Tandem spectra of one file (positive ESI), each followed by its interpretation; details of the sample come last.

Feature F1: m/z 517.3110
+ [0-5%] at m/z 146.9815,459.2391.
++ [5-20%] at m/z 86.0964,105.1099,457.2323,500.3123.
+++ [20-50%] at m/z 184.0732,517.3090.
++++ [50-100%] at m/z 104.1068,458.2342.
Small ions: 104.1068 C5H14NO+, 86.0964 C5H12N+. Tentative formulas, best first: C29H45N2O4S+ (66% of fragment height). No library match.

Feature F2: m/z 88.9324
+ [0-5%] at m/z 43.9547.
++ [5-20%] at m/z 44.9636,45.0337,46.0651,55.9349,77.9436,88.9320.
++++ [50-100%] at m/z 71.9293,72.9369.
Reads as inorganic or metal-containing ion.

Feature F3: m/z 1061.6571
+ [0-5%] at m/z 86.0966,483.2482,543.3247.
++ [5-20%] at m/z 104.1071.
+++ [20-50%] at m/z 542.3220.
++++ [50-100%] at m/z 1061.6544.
Best ion formula, uncertain: C52H100N2NaO14P2+. A better scan would help confirm this.

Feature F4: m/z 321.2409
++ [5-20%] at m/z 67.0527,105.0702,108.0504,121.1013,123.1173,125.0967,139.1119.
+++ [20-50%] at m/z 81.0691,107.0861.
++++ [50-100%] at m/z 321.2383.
Best ion formula, uncertain: C18H34NaO3+.
Assigned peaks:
- 81.0691 C6H9+
- 105.0702 C8H9+
- 107.0861 C8H11+
- 121.1013 C9H13+
- 123.1173 C9H15+
- 125.0967 C8H13O+
- 139.1119 C9H15O+
- 321.2383 C18H34NaO3+ (precursor)

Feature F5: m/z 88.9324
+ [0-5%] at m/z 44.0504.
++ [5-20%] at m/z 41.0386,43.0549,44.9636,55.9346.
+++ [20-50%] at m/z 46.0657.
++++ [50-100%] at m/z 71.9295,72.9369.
Reads as inorganic or metal-containing ion.

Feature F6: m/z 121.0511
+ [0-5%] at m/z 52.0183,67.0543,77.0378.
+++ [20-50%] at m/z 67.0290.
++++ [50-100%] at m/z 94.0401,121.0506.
[M+H]+ of C5H4N4, probably Purine, c1ncc2nc[nH]c2n1.
Ranked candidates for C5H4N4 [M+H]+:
- Purine, c1ncc2nc[nH]c2n1 86%
- none of these 14%
Assigned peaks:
- 52.0183 C3H2N+ (loss of C2H3N3)
- 67.0290 C3H3N2+ (loss of C2H2N2)
- 94.0401 C4H4N3+ (loss of HCN)
- 121.0506 C5H5N4+ (precursor)

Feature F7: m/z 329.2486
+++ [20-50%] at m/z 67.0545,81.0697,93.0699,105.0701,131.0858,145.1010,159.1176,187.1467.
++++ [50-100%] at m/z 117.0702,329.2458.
Likely the lipid FA 22:5;O (C22H34O3, [M+H-H2O]+).
Assigned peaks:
- 67.0545 C5H7+
- 81.0697 C6H9+
- 93.0699 C7H9+
- 105.0701 C8H9+
- 117.0702 C9H9+
- 131.0858 C10H11+
- 145.1010 C11H13+
- 159.1176 C12H15+
- 329.2458 C22H33O2+ (precursor)

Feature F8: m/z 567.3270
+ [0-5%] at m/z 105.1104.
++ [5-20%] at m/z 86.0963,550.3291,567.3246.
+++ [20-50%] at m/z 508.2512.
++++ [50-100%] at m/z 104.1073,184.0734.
Likely the lipid LPC 20:4 (C28H50NO7P, [M+Na]+). The selected precursor is its M+1 isotope peak.

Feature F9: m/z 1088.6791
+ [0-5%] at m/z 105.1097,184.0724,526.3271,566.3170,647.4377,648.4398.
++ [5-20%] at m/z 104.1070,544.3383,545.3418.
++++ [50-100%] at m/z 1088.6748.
The ion is C56H101N2O14P2+. The selected precursor is its M+1 isotope peak.

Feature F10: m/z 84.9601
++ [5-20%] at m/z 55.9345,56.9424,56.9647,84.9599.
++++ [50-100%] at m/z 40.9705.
Reads as inorganic or metal-containing ion.

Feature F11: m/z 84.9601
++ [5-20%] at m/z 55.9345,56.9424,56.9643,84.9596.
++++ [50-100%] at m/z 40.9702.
Reads as inorganic or metal-containing ion.

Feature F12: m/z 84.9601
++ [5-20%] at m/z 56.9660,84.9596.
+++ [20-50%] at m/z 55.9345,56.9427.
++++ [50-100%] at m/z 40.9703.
Reads as inorganic or metal-containing ion.

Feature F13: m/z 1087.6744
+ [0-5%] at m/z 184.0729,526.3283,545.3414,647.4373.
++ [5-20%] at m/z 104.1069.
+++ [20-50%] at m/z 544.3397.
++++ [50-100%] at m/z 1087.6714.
The ion is C56H101N2O14P2+.

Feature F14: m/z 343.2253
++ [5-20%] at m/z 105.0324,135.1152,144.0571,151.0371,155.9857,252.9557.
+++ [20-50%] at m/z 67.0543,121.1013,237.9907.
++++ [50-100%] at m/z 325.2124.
Best ion formula, uncertain: C20H32NaO3+.
Ranked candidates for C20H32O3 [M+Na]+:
- 13-Hydroxy-1(10),14-ent-halimadien-18-oic acid, C=CC(C)(O)CCC1(C)C2=CCCC(C)(C(=O)O)C2CCC1C 10%
- C=CC(C)(O)CCC1C(=C)CCC2C(C)(C(=O)O)CCCC12C 4%
- none of these 86%
Assigned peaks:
- 67.0543 C5H7+
- 105.0324 C7H5O+
- 121.1013 C9H13+
- 144.0571 C10H8O+•
- 151.0371 C6H8NaO3+
- 325.2124 C20H30NaO2+ (loss of H2O)

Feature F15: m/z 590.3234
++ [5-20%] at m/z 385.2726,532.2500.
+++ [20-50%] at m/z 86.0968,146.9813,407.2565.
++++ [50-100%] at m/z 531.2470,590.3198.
A weak lead: LPC 22:6, C30H50NO7P, [M+Na]+.
Assigned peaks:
- 86.0968 C5H12N+
- 146.9813 C2H5NaO4P+
- 385.2726 C25H37O3+
- 531.2470 C27H41NaO7P+ (loss of C3H9N)
- 590.3198 C30H50NNaO7P+ (precursor)

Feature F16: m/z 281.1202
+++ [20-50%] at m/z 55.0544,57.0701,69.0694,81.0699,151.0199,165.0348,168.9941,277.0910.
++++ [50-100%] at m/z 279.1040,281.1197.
Probably not a sample metabolite as such: iron adduct ion, FeC14H25O2+.

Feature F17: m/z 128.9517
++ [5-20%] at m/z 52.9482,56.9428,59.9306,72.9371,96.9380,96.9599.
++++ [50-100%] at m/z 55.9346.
Reads as inorganic or metal-containing ion.

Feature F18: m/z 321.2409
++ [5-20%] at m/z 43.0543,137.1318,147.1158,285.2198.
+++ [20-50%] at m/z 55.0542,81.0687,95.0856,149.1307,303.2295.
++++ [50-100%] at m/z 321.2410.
Best ion formula, uncertain: C18H34NaO3+.
Assigned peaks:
- 43.0543 C3H7+
- 55.0542 C4H7+
- 95.0856 C7H11+
- 137.1318 C10H17+
- 147.1158 C11H15+
- 303.2295 C18H32NaO2+ (loss of H2O)
- 321.2410 C18H34NaO3+ (precursor)

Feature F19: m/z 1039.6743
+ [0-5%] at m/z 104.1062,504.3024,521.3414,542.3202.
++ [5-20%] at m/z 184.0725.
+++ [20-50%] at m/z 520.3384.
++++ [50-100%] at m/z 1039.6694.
Best ion formula, uncertain: C52H101N2O14P2+.

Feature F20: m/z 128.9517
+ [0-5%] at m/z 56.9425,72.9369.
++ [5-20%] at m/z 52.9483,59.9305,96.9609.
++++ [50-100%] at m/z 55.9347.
Reads as inorganic or metal-containing ion.

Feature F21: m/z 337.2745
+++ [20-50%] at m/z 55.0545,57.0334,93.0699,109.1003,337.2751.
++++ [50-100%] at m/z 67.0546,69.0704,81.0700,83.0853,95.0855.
Likely the lipid MG 18:2 (C21H38O4, [M+H-H2O]+).
Assigned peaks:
- 55.0545 C4H7+
- 57.0334 C3H5O+
- 67.0546 C5H7+
- 69.0704 C5H9+
- 81.0700 C6H9+
- 83.0853 C6H11+
- 93.0699 C7H9+
- 95.0855 C7H11+
- 109.1003 C8H13+
- 337.2751 C21H37O3+ (precursor)

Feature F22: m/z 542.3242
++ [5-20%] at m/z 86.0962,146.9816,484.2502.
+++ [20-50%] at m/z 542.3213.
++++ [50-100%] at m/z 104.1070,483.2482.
Likely formula C26H50NO7P ([M+Na]+, ion C26H50NNaO7P+).
Assigned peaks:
- 86.0962 C5H12N+
- 104.1070 C5H14NO+
- 146.9816 C2H5NaO4P+
- 483.2482 C23H41NaO7P+ (loss of C3H9N)
- 542.3213 C26H50NNaO7P+ (precursor)

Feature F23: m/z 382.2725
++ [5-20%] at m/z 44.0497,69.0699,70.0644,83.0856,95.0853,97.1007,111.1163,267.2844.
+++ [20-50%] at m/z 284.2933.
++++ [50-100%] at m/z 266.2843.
Likely the lipid SPBP 18:0;O2 (C18H40NO5P, [M+H]+).

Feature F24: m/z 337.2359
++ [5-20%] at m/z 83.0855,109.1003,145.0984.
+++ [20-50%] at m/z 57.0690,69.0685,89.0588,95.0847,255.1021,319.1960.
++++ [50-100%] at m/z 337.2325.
Best ion formula, uncertain: C18H34NaO4+. The call may need more than this one scan.

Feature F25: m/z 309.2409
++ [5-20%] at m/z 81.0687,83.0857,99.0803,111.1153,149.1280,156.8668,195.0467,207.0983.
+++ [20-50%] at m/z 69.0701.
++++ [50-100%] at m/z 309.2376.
Small ions: 99.0803 C6H11O+, 83.0857 C6H11+, 69.0701 C5H9+. No confident formula. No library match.

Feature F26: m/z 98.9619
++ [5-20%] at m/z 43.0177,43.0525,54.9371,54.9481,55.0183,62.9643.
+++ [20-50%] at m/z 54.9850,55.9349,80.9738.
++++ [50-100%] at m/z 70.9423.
Reads as inorganic or metal-containing ion.

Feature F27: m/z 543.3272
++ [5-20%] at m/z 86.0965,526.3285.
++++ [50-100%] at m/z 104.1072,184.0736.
Small ions: 104.1072 C5H14NO+, 86.0965 C5H12N+. No confident formula. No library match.

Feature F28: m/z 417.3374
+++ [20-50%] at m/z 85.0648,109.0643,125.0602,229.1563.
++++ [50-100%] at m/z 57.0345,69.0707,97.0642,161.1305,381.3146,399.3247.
Likely formula C27H44O3 ([M+H]+, ion C27H45O3+).

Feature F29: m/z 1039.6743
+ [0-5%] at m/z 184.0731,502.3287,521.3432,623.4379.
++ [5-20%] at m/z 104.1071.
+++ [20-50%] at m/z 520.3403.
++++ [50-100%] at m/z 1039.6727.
Best ion formula, uncertain: C52H101N2O14P2+.

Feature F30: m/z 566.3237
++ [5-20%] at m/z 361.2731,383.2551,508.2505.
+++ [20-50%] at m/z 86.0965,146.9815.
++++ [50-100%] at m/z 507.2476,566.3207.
Likely the lipid LPC 20:4 (C28H50NO7P, [M+Na]+).
Assigned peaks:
- 86.0965 C5H12N+
- 146.9815 C2H5NaO4P+
- 361.2731 C23H37O3+
- 507.2476 C25H41NaO7P+ (loss of C3H9N)
- 566.3207 C28H50NNaO7P+ (precursor)

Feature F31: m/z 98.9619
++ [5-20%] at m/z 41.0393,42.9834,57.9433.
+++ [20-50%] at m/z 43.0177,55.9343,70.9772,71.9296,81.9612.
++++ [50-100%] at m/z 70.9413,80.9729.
Reads as inorganic or metal-containing ion.

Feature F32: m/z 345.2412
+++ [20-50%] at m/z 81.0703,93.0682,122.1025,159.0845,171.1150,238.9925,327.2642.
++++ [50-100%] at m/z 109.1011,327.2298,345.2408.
Best ion formula, uncertain: C20H34NaO3+.
Ranked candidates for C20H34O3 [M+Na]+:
- 7alpha-hydroperoxy manool, C=CC(C)(O)CCC1C(=C)C(OO)CC2C(C)(C)CCCC12C 15%
- none of these 85%
Assigned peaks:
- 81.0703 C6H9+
- 109.1011 C8H13+
- 327.2298 C20H32NaO2+ (loss of H2O)
- 345.2408 C20H34NaO3+ (precursor)

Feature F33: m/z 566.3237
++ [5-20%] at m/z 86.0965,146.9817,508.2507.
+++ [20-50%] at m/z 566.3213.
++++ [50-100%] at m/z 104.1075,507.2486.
Likely the lipid LPC 20:4 (C28H50NO7P, [M+Na]+).
Assigned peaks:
- 86.0965 C5H12N+
- 104.1075 C5H14NO+
- 146.9817 C2H5NaO4P+
- 507.2486 C25H41NaO7P+ (loss of C3H9N)
- 566.3213 C28H50NNaO7P+ (precursor)

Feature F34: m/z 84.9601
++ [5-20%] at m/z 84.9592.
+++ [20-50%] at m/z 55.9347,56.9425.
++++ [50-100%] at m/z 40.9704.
Reads as inorganic or metal-containing ion.

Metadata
Source: Homo sapiens
Instrument: 6545 Q-TOF LC/MS
Dose: 20 uL injection
Title: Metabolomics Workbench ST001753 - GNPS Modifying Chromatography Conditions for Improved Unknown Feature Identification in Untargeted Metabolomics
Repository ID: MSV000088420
